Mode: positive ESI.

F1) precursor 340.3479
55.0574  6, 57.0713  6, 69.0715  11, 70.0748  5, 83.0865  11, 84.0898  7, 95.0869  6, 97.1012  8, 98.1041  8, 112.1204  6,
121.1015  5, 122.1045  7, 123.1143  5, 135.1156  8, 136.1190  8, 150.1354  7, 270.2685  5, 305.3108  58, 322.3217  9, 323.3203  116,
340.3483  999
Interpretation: Ion formula probably C22H44NO+. What was isolated is the M+2 isotope of that ion. Retention time: 269 s.

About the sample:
Organism: Mus musculus
Genotype: mdx/mTR mutant
Material: tibialis anterior skeletal muscle
Method: positive mode
Health: muscular dystrophy model
Dataset: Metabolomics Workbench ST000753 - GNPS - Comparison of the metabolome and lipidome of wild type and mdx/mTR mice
